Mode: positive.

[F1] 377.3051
  81.0701 : 27 "C6H9+"
  83.0857 : 16 "C6H11+"
  93.0700 : 22 "C7H9+"
  95.0856 : 30 "C7H11+"
  97.1012 : 14 "C7H13+"
  105.0700 : 21 "C8H9+"
  107.0856 : 20 "C8H11+"
  119.0857 : 21 "C9H11+"
  121.1012 : 26
  131.0857 : 17 "C10H11+"
  133.1013 : 21 "C10H13+"
  135.1169 : 14
  145.1013 : 15 "C11H13+"
  194.0965 : 31
  232.0759 : 100
  250.0863 : 86
  359.2946 : 27 "C24H39O2+ (loss of H2O)"
  377.3055 : 38 "C24H41O3+ precursor"
Annotation: Likely formula C24H40O3 ([M+H]+, ion C24H41O3+). Retention time: 438 s.

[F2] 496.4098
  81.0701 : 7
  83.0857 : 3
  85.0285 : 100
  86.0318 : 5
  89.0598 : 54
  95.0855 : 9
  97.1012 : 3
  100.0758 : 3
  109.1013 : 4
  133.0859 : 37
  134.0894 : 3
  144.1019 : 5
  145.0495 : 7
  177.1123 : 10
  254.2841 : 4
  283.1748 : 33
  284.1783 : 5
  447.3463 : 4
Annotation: Small ions: 95.0855 C7H11+, 89.0598 C4H9O2+, 85.0285 C4H5O2+, 81.0701 C6H9+. Commonly read as 89.0598 (polyethylene glycol unit), though other structures fit. Retention time: 438 s.

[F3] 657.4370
  83.0493 : 16 "C5H7O+"
  101.0598 : 7 "C5H9O2+"
  107.0491 : 20 "C7H7O+"
  149.0598 : 15 "C9H9O2+"
  161.0809 : 7 "C7H13O4+"
  163.1117 : 40 "C11H15O+"
  219.1745 : 13 "C15H23O+"
  267.1225 : 100 "C14H19O5+"
  268.1257 : 16
  323.1851 : 79 "C18H27O5+"
  324.1883 : 17
  415.1751 : 33 "C23H27O7+"
  416.1787 : 9
  433.1941 : 11
  471.2377 : 22 "C27H35O7+ (loss of C12H26O)"
  472.2412 : 8
  527.3003 : 22 "C31H43O7+ (loss of C8H18O)"
  528.3034 : 9
Annotation: Tentatively CC(C)(C)c1cc(CCC(=O)OCC(CO)(CO)COC(=O)CCc2cc(C(C)(C)C)c(O)c(C(C)(C)C)c2)cc(C(C)(C)C)c1O (C39H60O8, [M+H]+). Retention time: 441 s.
Candidates for C39H60O8 [M+H]+, with the chance of each: 63% CC(C)(C)c1cc(CCC(=O)OCC(CO)(CO)COC(=O)CCc2cc(C(C)(C)C)c(O)c(C(C)(C)C)c2)cc(C(C)(C)C)c1O | 7% CC(C)(C)c1cc(CCC(=O)OCC(C)(COC(=O)CCc2cc(C(C)(C)C)c(O)c(C(C)(C)C)c2)C(O)O)cc(C(C)(C)C)c1O | 30% not listed

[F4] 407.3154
  81.0701 : 32 "C6H9+"
  89.0598 : 100
  91.0542 : 13 "C7H7+"
  93.0700 : 18 "C7H9+"
  95.0856 : 29 "C7H11+"
  105.0699 : 16 "C8H9+"
  107.0856 : 16 "C8H11+"
  109.1012 : 17 "C8H13+"
  119.0856 : 13 "C9H11+"
  121.1012 : 26
  133.0860 : 47
  133.1014 : 16 "C10H13+"
  135.1168 : 20
  195.1228 : 64
  297.2572 : 15 "C22H33+ (loss of C3H10O4)"
  315.2681 : 27 "C22H35O+ (loss of C3H8O3)"
  391.3423 : 28
  407.3167 : 19 "C25H43O4+ precursor"
Annotation: Probably MG 22:4, C25H42O4, as [M+H]+. Retention time: 443 s.

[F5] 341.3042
  76.0396 : 27
  81.0701 : 78 "C6H9+"
  83.0857 : 91 "C6H11+"
  85.0650 : 20 "C5H9O+"
  85.1013 : 19 "C6H13+"
  95.0856 : 80 "C7H11+"
  97.1013 : 100 "C7H13+"
  109.1013 : 51 "C8H13+"
  111.1169 : 54 "C8H15+"
  121.1013 : 29
  123.1169 : 35
  125.1326 : 18 "C9H17+"
  135.1169 : 26
  141.1274 : 18 "C9H17O+"
  149.1327 : 19
  283.2630 : 77 "C18H35O2+ (loss of C3H6O)"
  305.2833 : 25 "C21H37O+ (loss of 2 H2O)"
  341.3017 : 29 "C21H41O3+ precursor"
Annotation: Tentatively the lipid MG 18:0 (C21H42O4, [M+H-H2O]+). Retention time: 449 s.

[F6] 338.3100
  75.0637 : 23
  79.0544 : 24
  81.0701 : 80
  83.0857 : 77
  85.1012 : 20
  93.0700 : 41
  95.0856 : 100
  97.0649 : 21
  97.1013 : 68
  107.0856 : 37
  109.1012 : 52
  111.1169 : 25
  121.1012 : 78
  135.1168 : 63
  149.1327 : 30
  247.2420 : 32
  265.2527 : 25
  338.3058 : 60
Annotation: Small ions: 111.1169 C8H15+, 109.1012 C8H13+, 107.0856 C8H11+, 97.1013 C7H13+, 95.0856 C7H11+, 93.0700 C7H9+, 85.1012 C6H13+, 83.0857 C6H11+, 81.0701 C6H9+, 79.0544 C6H7+. Retention time: 452 s.

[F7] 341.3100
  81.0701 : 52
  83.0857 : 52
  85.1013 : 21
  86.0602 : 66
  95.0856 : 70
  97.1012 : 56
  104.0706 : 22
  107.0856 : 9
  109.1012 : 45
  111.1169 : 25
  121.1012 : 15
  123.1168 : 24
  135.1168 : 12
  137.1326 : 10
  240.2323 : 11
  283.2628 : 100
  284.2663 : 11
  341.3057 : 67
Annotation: Small ions: 137.1326 C10H17+, 111.1169 C8H15+, 109.1012 C8H13+, 107.0856 C8H11+, 104.0706 C4H10NO2+, 97.1012 C7H13+, 95.0856 C7H11+, 86.0602 C4H8NO+, 85.1013 C6H13+, 83.0857 C6H11+, 81.0701 C6H9+. Retention time: 454 s.

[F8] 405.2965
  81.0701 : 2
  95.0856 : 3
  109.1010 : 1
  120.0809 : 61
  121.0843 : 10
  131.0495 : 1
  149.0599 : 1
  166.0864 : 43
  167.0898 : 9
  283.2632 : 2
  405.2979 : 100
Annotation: Ranked ion formulas (unconfirmed): C20H41N2O6+, score 0.29. Small ions: 120.0809 C8H10N+. Commonly read as 120.0809 (phenylalanine immonium), though other structures fit. Retention time: 456 s.

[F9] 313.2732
  81.0701 : 67 "C6H9+"
  83.0857 : 44 "C6H11+"
  85.1013 : 39 "C6H13+"
  93.0700 : 7 "C7H9+"
  95.0856 : 100 "C7H11+"
  96.0888 : 8
  97.1012 : 37 "C7H13+"
  109.1013 : 65 "C8H13+"
  111.1169 : 17 "C8H15+"
  121.1012 : 12
  123.1168 : 29
  135.1169 : 8
  137.1326 : 14 "C10H17+ (loss of C9H20O3)"
  155.1431 : 14 "C10H19O+ (loss of C9H18O2)"
  183.1744 : 14 "C12H23O+ (loss of C7H14O2)"
  295.2988 : 21
  296.3314 : 16
  313.2736 : 42 "C19H37O3+ precursor"
Annotation: Tentatively the lipid MG 16:0 (C19H38O4, [M+H-H2O]+). Retention time: 458 s.

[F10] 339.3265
  81.0701 : 44 "C6H9+"
  83.0857 : 41 "C6H11+"
  85.0762 : 100
  85.1013 : 21 "C6H13+"
  93.0699 : 13 "C7H9+"
  95.0856 : 54 "C7H11+"
  97.0649 : 10 "C6H9O+"
  97.1012 : 39 "C7H13+"
  107.0856 : 15 "C8H11+"
  109.1012 : 36 "C8H13+"
  111.1169 : 16 "C8H15+"
  121.1012 : 24
  123.1169 : 18
  135.1169 : 22
  149.1327 : 14
  177.1639 : 9 "C13H21+ (loss of C9H22O2)"
  303.3040 : 12 "C22H39+ (loss of 2 H2O)"
  321.3151 : 15 "C22H41O+ (loss of H2O)"
Annotation: Likely formula C22H42O2 ([M+H]+, ion C22H43O2+). Retention time: 463 s.

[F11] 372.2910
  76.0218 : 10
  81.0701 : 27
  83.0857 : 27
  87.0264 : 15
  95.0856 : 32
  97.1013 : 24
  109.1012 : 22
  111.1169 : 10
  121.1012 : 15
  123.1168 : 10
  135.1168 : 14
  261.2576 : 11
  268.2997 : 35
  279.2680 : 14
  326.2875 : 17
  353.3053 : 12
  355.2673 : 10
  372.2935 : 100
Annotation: Ranked ion formulas (unconfirmed): C21H42NO2S+, score 0.60; C24H38NO2+, score 0.40. The first would be C21H41NO2S as [M+H]+. Under C21H42NO2S+: assigned ions: 355.2673 C21H39O2S+, 326.2875 C20H40NS+, 279.2680 C19H35O+, 268.2997 C18H38N+, 261.2576 C19H33+, 111.1169 C8H15+, 109.1012 C8H13+, 97.1013 C7H13+, 95.0856 C7H11+, 87.0264 C4H7S+, 83.0857 C6H11+, 81.0701 C6H9+, 76.0218 C2H6NS+. Retention time: 463 s.

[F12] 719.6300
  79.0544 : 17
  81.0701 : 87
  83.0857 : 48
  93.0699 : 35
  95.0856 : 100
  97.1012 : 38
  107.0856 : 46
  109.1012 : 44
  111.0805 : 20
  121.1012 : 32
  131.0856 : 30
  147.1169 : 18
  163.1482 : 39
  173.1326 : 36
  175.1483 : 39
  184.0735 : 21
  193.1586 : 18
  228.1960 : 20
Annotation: Ranked ion formulas (unconfirmed): C44H83N2O5+, score 0.34; C49H83O3+, score 0.13. Small ions: 173.1326 C13H17+, 163.1482 C12H19+, 147.1169 C11H15+, 131.0856 C10H11+, 109.1012 C8H13+, 107.0856 C8H11+, 97.1012 C7H13+, 95.0856 C7H11+, 93.0699 C7H9+, 83.0857 C6H11+, 81.0701 C6H9+, 79.0544 C6H7+. Retention time: 464 s.

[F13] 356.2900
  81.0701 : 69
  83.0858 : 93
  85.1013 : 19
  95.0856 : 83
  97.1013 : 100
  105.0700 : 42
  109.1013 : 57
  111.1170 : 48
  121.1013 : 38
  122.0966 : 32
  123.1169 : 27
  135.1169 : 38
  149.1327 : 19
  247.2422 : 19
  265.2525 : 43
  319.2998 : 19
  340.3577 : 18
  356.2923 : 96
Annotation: Ranked ion formulas (unconfirmed): C19H38N3O3+, score 0.25. Small ions: 122.0966 C8H12N+, 111.1170 C8H15+, 109.1013 C8H13+, 105.0700 C8H9+, 97.1013 C7H13+, 95.0856 C7H11+, 85.1013 C6H13+, 83.0858 C6H11+, 81.0701 C6H9+. Retention time: 464 s.

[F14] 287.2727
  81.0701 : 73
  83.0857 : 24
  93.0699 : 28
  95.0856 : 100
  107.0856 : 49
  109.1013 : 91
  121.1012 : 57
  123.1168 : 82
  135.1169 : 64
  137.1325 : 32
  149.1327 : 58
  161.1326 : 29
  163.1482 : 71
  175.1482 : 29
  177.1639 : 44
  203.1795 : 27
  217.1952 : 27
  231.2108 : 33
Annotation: Ranked ion formulas (unconfirmed): C21H35+, score 0.78. Under C21H35+: fragments: 231.2108 C17H27+, 217.1952 C16H25+, 203.1795 C15H23+, 177.1639 C13H21+, 175.1482 C13H19+, 163.1482 C12H19+, 161.1326 C12H17+, 137.1325 C10H17+, 109.1013 C8H13+, 107.0856 C8H11+, 95.0856 C7H11+, 93.0699 C7H9+, 83.0857 C6H11+, 81.0701 C6H9+. Neutral losses: C4H8 to 231.2108. Retention time: 468 s.

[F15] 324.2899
  81.0701 : 60 "C6H9+"
  83.0857 : 70 "C6H11+"
  85.1013 : 55 "C6H13+"
  95.0855 : 67 "C7H11+"
  97.1012 : 71 "C7H13+"
  107.0855 : 38 "C8H11+"
  109.1012 : 41 "C8H13+"
  121.1012 : 59
  125.0961 : 34 "C8H13O+ (loss of C12H25NO)"
  135.1168 : 71
  139.1117 : 39 "C9H15O+ (loss of C11H23NO)"
  149.1326 : 61
  153.1274 : 34 "C10H17O+ (loss of C10H21NO)"
  163.1482 : 43 "C12H19+ (loss of C8H19NO2)"
  177.1638 : 32 "C13H21+ (loss of C7H17NO2)"
  247.2419 : 100 "C18H31+ (loss of C2H7NO2)"
  265.2523 : 94 "C18H33O+ (loss of C2H5NO)"
  284.2942 : 50
Annotation: Best ion formula, uncertain: C20H38NO2+. Retention time: 470 s.

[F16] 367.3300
  81.0701 : 17 "C6H9+"
  83.0857 : 12 "C6H11+"
  85.0762 : 100 "C4H9N2+"
  86.0794 : 5
  93.0700 : 5 "C7H9+"
  95.0856 : 17 "C7H11+"
  97.1012 : 11 "C7H13+"
  107.0856 : 5 "C8H11+"
  109.1012 : 14 "C8H13+"
  121.1012 : 7
  123.1168 : 7
  135.1169 : 8
  147.1168 : 9 "C11H15+"
  149.1327 : 5
  161.1326 : 7 "C12H17+"
  175.1482 : 4
  324.3258 : 18 "C21H42NO+ (loss of HNCO)"
  367.3296 : 10 "C22H43N2O2+ precursor"
Annotation: Best ion formula, uncertain: C22H43N2O2+. Retention time: 471 s.
Candidates for C22H42N2O2 [M+H]+, with the chance of each: 48% 12-hydroxy-N-pyrrolidin-1-yloctadec-9-enamide, CCCCCCC(O)CC=CCCCCCCCC(=O)NN1CCCC1 | 52% not listed

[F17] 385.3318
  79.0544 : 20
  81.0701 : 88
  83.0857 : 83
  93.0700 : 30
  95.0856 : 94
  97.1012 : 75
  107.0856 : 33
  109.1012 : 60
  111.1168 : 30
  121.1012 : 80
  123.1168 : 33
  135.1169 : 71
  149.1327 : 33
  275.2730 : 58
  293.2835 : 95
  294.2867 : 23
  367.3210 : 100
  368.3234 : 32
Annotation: Neutral losses: H2O to 367.3210. Small ions: 111.1168 C8H15+, 109.1012 C8H13+, 107.0856 C8H11+, 97.1012 C7H13+, 95.0856 C7H11+, 93.0700 C7H9+, 83.0857 C6H11+, 81.0701 C6H9+, 79.0544 C6H7+. Retention time: 473 s.

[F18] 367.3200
  81.0701 : 37 "C6H9+"
  83.0857 : 38 "C6H11+"
  85.0762 : 64
  93.0699 : 12 "C7H9+"
  95.0855 : 43 "C7H11+"
  97.1012 : 33 "C7H13+"
  107.0855 : 12 "C8H11+"
  109.1012 : 28 "C8H13+"
  111.1169 : 12 "C8H15+"
  121.1012 : 20
  123.1168 : 12
  135.1168 : 22
  147.1169 : 13 "C11H15+"
  149.1326 : 12
  161.1327 : 10 "C12H17+"
  293.2835 : 8 "C20H37O+ (loss of C3H6O2)"
  324.3258 : 18
  367.3215 : 100 "C23H43O3+ precursor"
Annotation: The ion is C23H43O3+. Likely class: Glycerolipids. Retention time: 473 s.

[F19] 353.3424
  81.0701 : 77 "C6H9+"
  83.0857 : 71 "C6H11+"
  85.0762 : 100
  85.1013 : 60 "C6H13+"
  93.0699 : 28 "C7H9+"
  95.0856 : 86 "C7H11+"
  97.1012 : 72 "C7H13+"
  107.0856 : 32 "C8H11+"
  109.1013 : 56 "C8H13+"
  111.1169 : 35 "C8H15+"
  121.1012 : 45
  123.1169 : 28
  125.0961 : 23 "C8H13O+"
  135.1169 : 51
  149.1326 : 40
  153.1274 : 24 "C10H17O+"
  163.1505 : 29
  317.3203 : 23 "C23H41+ (loss of 2 H2O)"
Annotation: Best ion formula, uncertain: C23H45O2+. Retention time: 475 s.

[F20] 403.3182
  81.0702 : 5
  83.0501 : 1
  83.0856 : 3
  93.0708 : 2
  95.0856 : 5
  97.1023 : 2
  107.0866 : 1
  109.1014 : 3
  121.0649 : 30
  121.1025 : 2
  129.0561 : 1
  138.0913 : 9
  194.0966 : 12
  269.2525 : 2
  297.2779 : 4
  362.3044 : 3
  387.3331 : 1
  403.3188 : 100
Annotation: Ranked ion formulas (unconfirmed): C21H43N2O5+, score 0.09. Small ions: 109.1014 C8H13+, 95.0856 C7H11+, 93.0708 C7H9+, 83.0856 C6H11+, 81.0702 C6H9+. Retention time: 476 s.

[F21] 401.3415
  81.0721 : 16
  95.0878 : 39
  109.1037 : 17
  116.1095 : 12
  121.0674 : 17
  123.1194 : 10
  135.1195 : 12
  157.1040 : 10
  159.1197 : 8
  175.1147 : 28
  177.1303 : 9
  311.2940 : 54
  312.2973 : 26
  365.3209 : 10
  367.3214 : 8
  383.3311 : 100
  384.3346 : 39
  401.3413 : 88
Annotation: The ion is C27H45O2+. Retention time: 480 s.

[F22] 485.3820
  81.0701 : 2 "C6H9+"
  85.0286 : 12 "C4H5O2+"
  93.0700 : 1 "C7H9+"
  95.0856 : 3 "C7H11+"
  107.0855 : 1 "C8H11+"
  109.1013 : 3 "C8H13+"
  121.1013 : 1
  135.1170 : 2
  145.0496 : 1 "C6H9O4+"
  188.1279 : 1
  254.2845 : 1
  255.1955 : 1 "C15H27O3+"
  257.2108 : 4 "C15H29O3+"
  283.2264 : 2
  311.2625 : 1
  447.3474 : 1
  451.3409 : 2
  485.3819 : 100 "C26H54NaO6+ precursor"
Annotation: Likely formula C26H54O6 ([M+Na]+, ion C26H54NaO6+). Likely class: Organooxygen compounds. This ion alone may not settle the call. Retention time: 483 s.

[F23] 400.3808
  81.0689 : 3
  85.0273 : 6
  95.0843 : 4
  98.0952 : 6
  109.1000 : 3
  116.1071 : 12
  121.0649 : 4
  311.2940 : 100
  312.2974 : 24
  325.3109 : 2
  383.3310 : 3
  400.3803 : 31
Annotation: Ranked ion formulas (unconfirmed): C24H50NO3+, score 0.14. Retention time: 484 s.

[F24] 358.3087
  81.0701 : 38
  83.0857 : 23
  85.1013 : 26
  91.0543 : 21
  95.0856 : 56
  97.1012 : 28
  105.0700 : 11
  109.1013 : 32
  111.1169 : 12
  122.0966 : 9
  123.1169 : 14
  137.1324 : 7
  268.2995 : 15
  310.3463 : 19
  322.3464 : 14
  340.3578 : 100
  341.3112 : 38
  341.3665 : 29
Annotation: Small ions: 137.1324 C10H17+, 122.0966 C8H12N+, 111.1169 C8H15+, 109.1013 C8H13+, 105.0700 C8H9+, 97.1012 C7H13+, 95.0856 C7H11+, 91.0543 C7H7+, 85.1013 C6H13+, 83.0857 C6H11+, 81.0701 C6H9+. Commonly read as 91.0543 (benzyl or tropylium), though other structures fit. Retention time: 484 s.

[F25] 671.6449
  81.0701 : 72 "C6H9+"
  83.0857 : 46 "C6H11+"
  89.0597 : 27
  93.0699 : 19 "C7H9+"
  95.0856 : 84 "C7H11+"
  97.1012 : 42 "C7H13+"
  107.0854 : 20 "C8H11+"
  109.1012 : 51 "C8H13+"
  111.1168 : 18 "C8H15+"
  121.1012 : 30
  123.1168 : 35
  133.1010 : 16 "C10H13+"
  135.1169 : 25
  301.2885 : 35 "C22H37+"
  319.2992 : 100 "C22H39O+"
  320.3025 : 24
  336.3259 : 43 "C22H42NO+"
  447.3466 : 17
Annotation: Best ion formula, uncertain: C44H83N2O2+. This ion alone may not settle the call. Retention time: 488 s.

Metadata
The study covers: Homo sapiens, Propionibacterium acnes
Instrument: Q Exactive
Preparation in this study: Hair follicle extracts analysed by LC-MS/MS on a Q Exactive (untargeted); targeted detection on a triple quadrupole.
Run details: material: hair follicle extract
Title: hair follicles propimycin detection
